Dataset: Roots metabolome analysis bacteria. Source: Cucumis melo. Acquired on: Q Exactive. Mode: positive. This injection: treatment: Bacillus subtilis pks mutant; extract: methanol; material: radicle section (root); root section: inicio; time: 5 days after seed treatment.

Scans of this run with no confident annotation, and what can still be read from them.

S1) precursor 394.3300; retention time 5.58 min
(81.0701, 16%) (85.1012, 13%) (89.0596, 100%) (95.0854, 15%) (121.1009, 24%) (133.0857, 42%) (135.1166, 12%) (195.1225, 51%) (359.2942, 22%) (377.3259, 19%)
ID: C24H44NO3+; most likely C24H40O3 as [M+NH4]+. No structure assigned. This scan alone may not settle the call.
Fragment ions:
81.0701: C6H9+
85.1012: C6H13+
95.0854: C7H11+
121.1009: C9H13+
135.1166: C10H15+
359.2942: C24H39O2+ (H2O + NH3 lost)

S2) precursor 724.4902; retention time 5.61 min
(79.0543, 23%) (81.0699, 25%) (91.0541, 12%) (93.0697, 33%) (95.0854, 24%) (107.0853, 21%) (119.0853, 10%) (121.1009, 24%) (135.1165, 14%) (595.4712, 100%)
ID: Tentative composition C40H71NO8P+.
Fragment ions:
79.0543: C6H7+
81.0699: C6H9+
91.0541: C7H7+
93.0697: C7H9+
95.0854: C7H11+
107.0853: C8H11+
119.0853: C9H11+
121.1009: C9H13+
135.1165: C10H15+

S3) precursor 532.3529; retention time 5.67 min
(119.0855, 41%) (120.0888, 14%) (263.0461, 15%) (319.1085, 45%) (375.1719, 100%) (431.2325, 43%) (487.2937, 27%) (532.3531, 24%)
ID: Neutral losses: C2H7N to 487.2937. By mass alone: 119.0855 C9H11+. No confident formula. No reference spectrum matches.

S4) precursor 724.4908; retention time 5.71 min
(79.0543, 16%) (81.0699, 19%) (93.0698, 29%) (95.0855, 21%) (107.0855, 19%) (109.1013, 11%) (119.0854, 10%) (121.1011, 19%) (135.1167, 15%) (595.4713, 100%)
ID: Tentative composition C40H71NO8P+.
Fragment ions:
79.0543: C6H7+
81.0699: C6H9+
93.0698: C7H9+
95.0855: C7H11+
107.0855: C8H11+
109.1013: C8H13+
119.0854: C9H11+
121.1011: C9H13+
135.1167: C10H15+

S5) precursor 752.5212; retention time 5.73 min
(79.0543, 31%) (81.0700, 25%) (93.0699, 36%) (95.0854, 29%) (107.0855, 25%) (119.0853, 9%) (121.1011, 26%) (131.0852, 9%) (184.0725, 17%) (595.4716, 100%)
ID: Tentatively CCC=CCC=CCC=CCC=CCCCCC(=O)OC(COC(=O)CCCCCCCC=CCC=CCCCCCC)COP(=O)(O)OCC or a related isomer (C42H71O8P, [M+NH4]+).
Fragment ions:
79.0543: C6H7+
81.0700: C6H9+
93.0699: C7H9+
95.0854: C7H11+
107.0855: C8H11+
119.0853: C9H11+
121.1011: C9H13+
131.0852: C10H11+
184.0725: C5H15NO4P+

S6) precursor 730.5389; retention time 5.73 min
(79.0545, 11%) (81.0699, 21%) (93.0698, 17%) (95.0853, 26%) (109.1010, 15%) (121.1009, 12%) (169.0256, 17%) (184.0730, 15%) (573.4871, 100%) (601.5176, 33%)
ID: Tentative composition C40H77NO8P+.
Ranked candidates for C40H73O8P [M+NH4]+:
CCC=CCC=CCC=CCCCCCCCCCC(=O)OC(COC(=O)CCCCCCCCCCCCCCC)COP(=O)(O)OC 18%
CCC=CCC=CCC=CCCCCCCCC(=O)OC(COC(=O)CCCCCCCCCCCCCCCCC)COP(=O)(O)OC 17%
not listed 65%
Fragment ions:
79.0545: C6H7+
81.0699: C6H9+
93.0698: C7H9+
95.0853: C7H11+
109.1010: C8H13+
121.1009: C9H13+
169.0256: C4H10O5P+
184.0730: C5H15NO4P+
573.4871: C37H65O4+
601.5176: C39H69O4+

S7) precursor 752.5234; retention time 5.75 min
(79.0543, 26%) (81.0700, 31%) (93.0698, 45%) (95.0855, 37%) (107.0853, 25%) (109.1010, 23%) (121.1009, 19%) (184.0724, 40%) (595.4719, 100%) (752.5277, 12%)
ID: Tentative composition C42H75NO8P+.
Fragment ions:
79.0543: C6H7+
81.0700: C6H9+
93.0698: C7H9+
95.0855: C7H11+
107.0853: C8H11+
109.1010: C8H13+
121.1009: C9H13+
184.0724: C5H15NO4P+
752.5277: C42H75NO8P+ precursor

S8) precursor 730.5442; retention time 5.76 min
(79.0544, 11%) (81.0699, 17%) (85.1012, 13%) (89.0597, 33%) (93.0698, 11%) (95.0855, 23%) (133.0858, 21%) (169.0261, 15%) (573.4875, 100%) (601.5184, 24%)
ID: Candidate ion formulas, none certain: C40H76NO10+ (91% of fragment height). Assuming C40H76NO10+: fragments: 601.5184 C39H69O4+, 573.4875 C37H65O4+, 95.0855 C7H11+, 93.0698 C7H9+, 85.1012 C6H13+, 81.0699 C6H9+, 79.0544 C6H7+. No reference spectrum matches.

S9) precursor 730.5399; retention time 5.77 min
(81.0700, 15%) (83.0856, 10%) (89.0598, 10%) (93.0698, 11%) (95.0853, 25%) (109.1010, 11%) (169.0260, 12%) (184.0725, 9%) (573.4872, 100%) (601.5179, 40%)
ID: Tentative composition C40H77NO8P+.
Fragment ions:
81.0700: C6H9+
83.0856: C6H11+
93.0698: C7H9+
95.0853: C7H11+
109.1010: C8H13+
169.0260: C4H10O5P+
184.0725: C5H15NO4P+
573.4872: C37H65O4+
601.5179: C39H69O4+

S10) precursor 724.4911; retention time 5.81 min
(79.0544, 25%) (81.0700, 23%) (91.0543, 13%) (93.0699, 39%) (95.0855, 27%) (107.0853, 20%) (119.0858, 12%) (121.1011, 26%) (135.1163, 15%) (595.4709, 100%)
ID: Tentative composition C40H71NO8P+.
Fragment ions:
79.0544: C6H7+
81.0700: C6H9+
91.0543: C7H7+
93.0699: C7H9+
95.0855: C7H11+
107.0853: C8H11+
119.0858: C9H11+
121.1011: C9H13+
135.1163: C10H15+

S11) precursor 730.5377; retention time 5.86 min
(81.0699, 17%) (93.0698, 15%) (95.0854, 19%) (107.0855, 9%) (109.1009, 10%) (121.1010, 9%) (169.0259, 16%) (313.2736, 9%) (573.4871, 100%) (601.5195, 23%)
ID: C40H77NO8P+; most likely C40H73O8P as [M+NH4]+. No structure assigned.
Ranked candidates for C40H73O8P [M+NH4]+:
CCC=CCC=CCC=CCCCCCCCCCC(=O)OC(COC(=O)CCCCCCCCCCCCCCC)COP(=O)(O)OC 10%
CCC=CCC=CCC=CCCCCCCCC(=O)OC(COC(=O)CCCCCCCCCCCCCCC)COP(=O)(O)OCCC (in silico) 5%
CCC=CCC=CCC=CCCCCCCCC(=O)OC(COC(=O)CCCCCCCCCCCCCCCCC)COP(=O)(O)OC 4%
not listed 81%
Fragment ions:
81.0699: C6H9+
93.0698: C7H9+
95.0854: C7H11+
107.0855: C8H11+
109.1009: C8H13+
121.1010: C9H13+
169.0259: C4H10O5P+
313.2736: C19H37O3+
573.4871: C37H65O4+
601.5195: C39H69O4+

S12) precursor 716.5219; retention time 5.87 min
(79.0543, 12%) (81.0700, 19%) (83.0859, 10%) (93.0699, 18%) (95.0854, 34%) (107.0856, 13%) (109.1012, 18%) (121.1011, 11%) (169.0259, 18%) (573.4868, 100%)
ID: C39H75NO8P+; most likely C39H71O8P as [M+NH4]+. No structure assigned. Likely class: Glycerophospholipids.
Ranked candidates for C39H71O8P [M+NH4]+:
CCC=CCC=CCC=CCCCCCCCC(=O)OC(COC(=O)CCCCCCCCCCCCCCC)COP(=O)(O)OCC 30%
CCC=CCC=CCC=CCCCCCCCCCC(=O)OC(COC(=O)CCCCCCCCCCCCC)COP(=O)(O)OCC 5%
CCC=CCC=CCC=CCCCCCCCC(=O)OCC(COP(=O)(O)OCC)OC(=O)CCCCCCCCCCCCCCC (in silico) 4%
not listed 61%
Fragment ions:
79.0543: C6H7+
81.0700: C6H9+
83.0859: C6H11+
93.0699: C7H9+
95.0854: C7H11+
107.0856: C8H11+
109.1012: C8H13+
121.1011: C9H13+
169.0259: C4H10O5P+
573.4868: C37H65O4+

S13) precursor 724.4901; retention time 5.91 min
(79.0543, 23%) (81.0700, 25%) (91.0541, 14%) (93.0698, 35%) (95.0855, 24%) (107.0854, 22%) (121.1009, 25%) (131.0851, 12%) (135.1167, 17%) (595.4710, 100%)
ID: Tentative composition C38H72NNaO8P+. Another ion of the same compound would help confirm this.
Fragment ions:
79.0543: C6H7+
81.0700: C6H9+
91.0541: C7H7+
93.0698: C7H9+
95.0855: C7H11+
107.0854: C8H11+
121.1009: C9H13+
131.0851: C10H11+
135.1167: C10H15+

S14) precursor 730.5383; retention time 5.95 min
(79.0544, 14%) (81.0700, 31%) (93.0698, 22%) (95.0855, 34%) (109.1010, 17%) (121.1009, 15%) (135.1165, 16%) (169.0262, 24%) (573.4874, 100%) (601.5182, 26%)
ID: C40H77NO8P+; most likely C40H73O8P as [M+NH4]+. No structure assigned.
Ranked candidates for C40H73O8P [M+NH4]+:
CCC=CCC=CCC=CCCCCCCCCCC(=O)OC(COC(=O)CCCCCCCCCCCCCCC)COP(=O)(O)OC 10%
CCC=CCC=CCC=CCCCCCCCC(=O)OC(COC(=O)CCCCCCCCCCCCCCC)COP(=O)(O)OCCC (in silico) 5%
CCC=CCC=CCC=CCCCCCCCC(=O)OC(COC(=O)CCCCCCCCCCCCCCCCC)COP(=O)(O)OC 4%
not listed 81%
Fragment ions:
79.0544: C6H7+
81.0700: C6H9+
93.0698: C7H9+
95.0855: C7H11+
109.1010: C8H13+
121.1009: C9H13+
135.1165: C10H15+
169.0262: C4H10O5P+
573.4874: C37H65O4+
601.5182: C39H69O4+

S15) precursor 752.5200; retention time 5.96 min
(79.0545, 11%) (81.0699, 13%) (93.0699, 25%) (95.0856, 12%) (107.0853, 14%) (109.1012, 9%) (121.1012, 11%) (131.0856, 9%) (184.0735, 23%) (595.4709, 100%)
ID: Tentative composition C42H75NO8P+.
Fragment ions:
79.0545: C6H7+
81.0699: C6H9+
93.0699: C7H9+
95.0856: C7H11+
107.0853: C8H11+
109.1012: C8H13+
121.1012: C9H13+
131.0856: C10H11+
184.0735: C5H15NO4P+

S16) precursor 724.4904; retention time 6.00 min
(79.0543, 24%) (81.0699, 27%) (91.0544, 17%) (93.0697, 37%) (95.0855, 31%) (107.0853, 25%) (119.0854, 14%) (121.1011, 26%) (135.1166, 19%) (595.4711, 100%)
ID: Tentative composition C38H72NNaO8P+. Another ion of the same compound would help confirm this.
Fragment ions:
79.0543: C6H7+
81.0699: C6H9+
91.0544: C7H7+
93.0697: C7H9+
95.0855: C7H11+
107.0853: C8H11+
119.0854: C9H11+
121.1011: C9H13+
135.1166: C10H15+

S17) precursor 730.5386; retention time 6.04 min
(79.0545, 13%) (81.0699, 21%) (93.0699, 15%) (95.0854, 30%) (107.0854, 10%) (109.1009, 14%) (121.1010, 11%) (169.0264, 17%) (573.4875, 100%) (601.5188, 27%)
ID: Tentative composition C40H77NO8P+.
Fragment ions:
79.0545: C6H7+
81.0699: C6H9+
93.0699: C7H9+
95.0854: C7H11+
107.0854: C8H11+
109.1009: C8H13+
121.1010: C9H13+
169.0264: C4H10O5P+
573.4875: C37H65O4+
601.5188: C39H69O4+

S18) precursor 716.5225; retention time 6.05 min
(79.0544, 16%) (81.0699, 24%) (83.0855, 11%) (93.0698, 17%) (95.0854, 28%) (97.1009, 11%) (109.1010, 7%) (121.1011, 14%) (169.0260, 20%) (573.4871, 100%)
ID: C39H75NO8P+; most likely C39H71O8P as [M+NH4]+. No structure assigned. Likely class: Glycerophospholipids.
Ranked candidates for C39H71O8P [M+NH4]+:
CCC=CCC=CCC=CCCCCCCCC(=O)OC(COC(=O)CCCCCCCCCCCCCCC)COP(=O)(O)OCC 30%
CCC=CCC=CCC=CCCCCCCCCCC(=O)OC(COC(=O)CCCCCCCCCCCCC)COP(=O)(O)OCC 5%
CCC=CCC=CCC=CCCCCCCCC(=O)OCC(COP(=O)(O)OCC)OC(=O)CCCCCCCCCCCCCCC (in silico) 4%
not listed 61%
Fragment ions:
79.0544: C6H7+
81.0699: C6H9+
83.0855: C6H11+
93.0698: C7H9+
95.0854: C7H11+
97.1009: C7H13+
109.1010: C8H13+
121.1011: C9H13+
169.0260: C4H10O5P+
573.4871: C37H65O4+

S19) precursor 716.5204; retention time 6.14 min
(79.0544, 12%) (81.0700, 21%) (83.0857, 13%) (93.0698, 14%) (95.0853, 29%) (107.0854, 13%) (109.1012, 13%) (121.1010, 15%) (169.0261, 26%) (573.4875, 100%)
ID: C39H75NO8P+; most likely C39H71O8P as [M+NH4]+. No structure assigned.
Ranked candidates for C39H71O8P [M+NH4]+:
CCC=CCC=CCC=CCCCCCCCC(=O)OC(COC(=O)CCCCCCCCCCCCCCC)COP(=O)(O)OCC 30%
CCC=CCC=CCC=CCCCCCCCCCC(=O)OC(COC(=O)CCCCCCCCCCCCC)COP(=O)(O)OCC 5%
CCC=CCC=CCC=CCCCCCCCC(=O)OCC(COP(=O)(O)OCC)OC(=O)CCCCCCCCCCCCCCC (in silico) 4%
not listed 61%
Fragment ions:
79.0544: C6H7+
81.0700: C6H9+
83.0857: C6H11+
93.0698: C7H9+
95.0853: C7H11+
107.0854: C8H11+
109.1012: C8H13+
121.1010: C9H13+
169.0261: C4H10O5P+
573.4875: C37H65O4+

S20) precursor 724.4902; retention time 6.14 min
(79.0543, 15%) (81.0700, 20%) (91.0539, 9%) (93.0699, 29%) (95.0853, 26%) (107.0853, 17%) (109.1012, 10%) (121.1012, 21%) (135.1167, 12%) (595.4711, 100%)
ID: [M+NH4]+ of C40H67O8P; probably CCC=CCC=CCC=CCCCCCCCC(=O)OCC(COP(=O)(O)OC)OC(=O)CCCCCCCC=CCC=CCC=CCC or a near isomer.
Ranked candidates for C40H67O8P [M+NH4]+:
CCC=CCC=CCC=CCCCCCCCC(=O)OCC(COP(=O)(O)OC)OC(=O)CCCCCCCC=CCC=CCC=CCC 80%
not listed 20%
Fragment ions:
79.0543: C6H7+
81.0700: C6H9+
91.0539: C7H7+
93.0699: C7H9+
95.0853: C7H11+
107.0853: C8H11+
109.1012: C8H13+
121.1012: C9H13+
135.1167: C10H15+

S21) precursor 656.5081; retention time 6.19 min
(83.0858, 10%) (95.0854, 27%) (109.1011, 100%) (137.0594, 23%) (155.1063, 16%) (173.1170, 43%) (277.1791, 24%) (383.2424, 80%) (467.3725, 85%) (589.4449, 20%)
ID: Tentative composition C37H70NO8+.
Fragment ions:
83.0858: C6H11+
95.0854: C7H11+
109.1011: C8H13+
137.0594: C8H9O2+
155.1063: C9H15O2+
173.1170: C9H17O3+
277.1791: C17H25O3+
383.2424: C21H35O6+
467.3725: C28H51O5+
589.4449: C36H61O6+ (CH9NO2 lost)

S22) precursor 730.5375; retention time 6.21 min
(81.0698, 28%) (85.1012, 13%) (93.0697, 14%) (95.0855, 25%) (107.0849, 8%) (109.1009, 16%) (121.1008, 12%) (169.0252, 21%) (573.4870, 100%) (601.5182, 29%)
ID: C40H77NO8P+; most likely C40H73O8P as [M+NH4]+. No structure assigned.
Ranked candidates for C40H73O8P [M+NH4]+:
CCC=CCC=CCC=CCCCCCCCCCC(=O)OC(COC(=O)CCCCCCCCCCCCCCC)COP(=O)(O)OC 10%
CCC=CCC=CCC=CCCCCCCCC(=O)OC(COC(=O)CCCCCCCCCCCCCCC)COP(=O)(O)OCCC (in silico) 5%
CCC=CCC=CCC=CCCCCCCCC(=O)OC(COC(=O)CCCCCCCCCCCCCCCCC)COP(=O)(O)OC 4%
not listed 81%
Fragment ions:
81.0698: C6H9+
85.1012: C6H13+
93.0697: C7H9+
95.0855: C7H11+
107.0849: C8H11+
109.1009: C8H13+
121.1008: C9H13+
169.0252: C4H10O5P+
573.4870: C37H65O4+
601.5182: C39H69O4+

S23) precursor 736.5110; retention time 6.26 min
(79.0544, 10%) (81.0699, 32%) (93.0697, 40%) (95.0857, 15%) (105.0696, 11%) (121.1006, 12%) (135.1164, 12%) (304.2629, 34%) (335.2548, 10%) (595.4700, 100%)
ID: Candidate ion formulas, none certain: C38H75NO10P+ (82% of fragment height); C40H70N3O9+ (83% of fragment height). The first would be C38H74NO10P as [M+H]+. Assuming C38H75NO10P+: fragments: 595.4700 C32H68O7P+, 304.2629 C20H34NO+, 135.1164 C10H15+, 121.1006 C9H13+, 105.0696 C8H9+, 95.0857 C7H11+, 93.0697 C7H9+, 81.0699 C6H9+, 79.0544 C6H7+. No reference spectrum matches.

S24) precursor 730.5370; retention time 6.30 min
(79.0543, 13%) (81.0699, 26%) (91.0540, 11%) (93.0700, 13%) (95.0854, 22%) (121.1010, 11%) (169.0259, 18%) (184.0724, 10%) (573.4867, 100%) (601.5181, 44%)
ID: C40H77NO8P+; most likely C40H73O8P as [M+NH4]+. No structure assigned. Likely class: Glycerophospholipids.
Ranked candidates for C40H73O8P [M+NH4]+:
CCC=CCC=CCC=CCCCCCCCCCC(=O)OC(COC(=O)CCCCCCCCCCCCCCC)COP(=O)(O)OC 10%
CCC=CCC=CCC=CCCCCCCCC(=O)OC(COC(=O)CCCCCCCCCCCCCCC)COP(=O)(O)OCCC (in silico) 5%
CCC=CCC=CCC=CCCCCCCCC(=O)OC(COC(=O)CCCCCCCCCCCCCCCCC)COP(=O)(O)OC 4%
not listed 81%
Fragment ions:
79.0543: C6H7+
81.0699: C6H9+
91.0540: C7H7+
93.0700: C7H9+
95.0854: C7H11+
121.1010: C9H13+
169.0259: C4H10O5P+
184.0724: C5H15NO4P+
573.4867: C37H65O4+
601.5181: C39H69O4+

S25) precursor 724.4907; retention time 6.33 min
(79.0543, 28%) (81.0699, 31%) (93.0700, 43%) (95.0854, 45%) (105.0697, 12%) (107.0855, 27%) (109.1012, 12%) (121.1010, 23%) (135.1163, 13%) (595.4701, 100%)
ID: [M+NH4]+ of C40H67O8P; probably CCC=CCC=CCC=CCCCCCCCC(=O)OCC(COP(=O)(O)OC)OC(=O)CCCCCCCC=CCC=CCC=CCC or a near isomer.
Ranked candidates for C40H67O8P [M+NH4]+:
CCC=CCC=CCC=CCCCCCCCC(=O)OCC(COP(=O)(O)OC)OC(=O)CCCCCCCC=CCC=CCC=CCC 79%
not listed 21%
Fragment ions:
79.0543: C6H7+
81.0699: C6H9+
93.0700: C7H9+
95.0854: C7H11+
105.0697: C8H9+
107.0855: C8H11+
109.1012: C8H13+
121.1010: C9H13+
135.1163: C10H15+

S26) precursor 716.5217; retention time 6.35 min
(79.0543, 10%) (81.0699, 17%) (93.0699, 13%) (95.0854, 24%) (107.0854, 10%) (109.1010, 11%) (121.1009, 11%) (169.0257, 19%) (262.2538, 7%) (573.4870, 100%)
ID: C39H75NO8P+; most likely C39H71O8P as [M+NH4]+. No structure assigned.
Ranked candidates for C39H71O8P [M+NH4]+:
CCC=CCC=CCC=CCCCCCCCC(=O)OC(COC(=O)CCCCCCCCCCCCCCC)COP(=O)(O)OCC 30%
CCC=CCC=CCC=CCCCCCCCCCC(=O)OC(COC(=O)CCCCCCCCCCCCC)COP(=O)(O)OCC 5%
CCC=CCC=CCC=CCCCCCCCC(=O)OCC(COP(=O)(O)OCC)OC(=O)CCCCCCCCCCCCCCC (in silico) 4%
not listed 61%
Fragment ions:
79.0543: C6H7+
81.0699: C6H9+
93.0699: C7H9+
95.0854: C7H11+
107.0854: C8H11+
109.1010: C8H13+
121.1009: C9H13+
169.0257: C4H10O5P+
262.2538: C18H32N+
573.4870: C37H65O4+

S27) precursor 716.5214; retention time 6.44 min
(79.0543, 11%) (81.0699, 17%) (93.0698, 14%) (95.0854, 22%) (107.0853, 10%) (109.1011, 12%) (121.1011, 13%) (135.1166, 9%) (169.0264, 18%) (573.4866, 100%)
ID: C39H75NO8P+; most likely C39H71O8P as [M+NH4]+. No structure assigned.
Ranked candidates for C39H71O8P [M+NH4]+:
CCC=CCC=CCC=CCCCCCCCC(=O)OC(COC(=O)CCCCCCCCCCCCCCC)COP(=O)(O)OCC 30%
CCC=CCC=CCC=CCCCCCCCCCC(=O)OC(COC(=O)CCCCCCCCCCCCC)COP(=O)(O)OCC 5%
CCC=CCC=CCC=CCCCCCCCC(=O)OCC(COP(=O)(O)OCC)OC(=O)CCCCCCCCCCCCCCC (in silico) 4%
not listed 61%
Fragment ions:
79.0543: C6H7+
81.0699: C6H9+
93.0698: C7H9+
95.0854: C7H11+
107.0853: C8H11+
109.1011: C8H13+
121.1011: C9H13+
135.1166: C10H15+
169.0264: C4H10O5P+
573.4866: C37H65O4+

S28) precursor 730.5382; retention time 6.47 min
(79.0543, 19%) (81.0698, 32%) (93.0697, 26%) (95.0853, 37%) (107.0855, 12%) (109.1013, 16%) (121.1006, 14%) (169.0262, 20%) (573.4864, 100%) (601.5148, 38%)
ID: C40H77NO8P+; most likely C40H73O8P as [M+NH4]+. No structure assigned.
Ranked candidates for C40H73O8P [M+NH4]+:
CCC=CCC=CCC=CCCCCCCCCCC(=O)OC(COC(=O)CCCCCCCCCCCCCCC)COP(=O)(O)OC 10%
CCC=CCC=CCC=CCCCCCCCC(=O)OC(COC(=O)CCCCCCCCCCCCCCC)COP(=O)(O)OCCC (in silico) 5%
CCC=CCC=CCC=CCCCCCCCC(=O)OC(COC(=O)CCCCCCCCCCCCCCCCC)COP(=O)(O)OC 4%
not listed 81%
Fragment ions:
79.0543: C6H7+
81.0698: C6H9+
93.0697: C7H9+
95.0853: C7H11+
107.0855: C8H11+
109.1013: C8H13+
121.1006: C9H13+
169.0262: C4H10O5P+
573.4864: C37H65O4+

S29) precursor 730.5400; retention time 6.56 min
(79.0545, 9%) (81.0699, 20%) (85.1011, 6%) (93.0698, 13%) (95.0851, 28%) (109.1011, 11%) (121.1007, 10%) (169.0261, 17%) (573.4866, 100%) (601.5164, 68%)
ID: Tentative composition C40H77NO8P+.
Fragment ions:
79.0545: C6H7+
81.0699: C6H9+
85.1011: C6H13+
93.0698: C7H9+
95.0851: C7H11+
109.1011: C8H13+
121.1007: C9H13+
169.0261: C4H10O5P+
573.4866: C37H65O4+
601.5164: C39H69O4+

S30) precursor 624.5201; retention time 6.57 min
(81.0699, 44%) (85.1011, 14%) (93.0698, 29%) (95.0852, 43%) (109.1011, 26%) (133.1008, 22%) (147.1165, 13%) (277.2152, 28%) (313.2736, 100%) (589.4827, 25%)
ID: Tentative composition C37H70NO6+.
Fragment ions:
81.0699: C6H9+
85.1011: C6H13+
93.0698: C7H9+
95.0852: C7H11+
109.1011: C8H13+
133.1008: C10H13+
147.1165: C11H15+
277.2152: C18H29O2+
313.2736: C19H37O3+
589.4827: C37H65O5+ (H2O + NH3 lost)
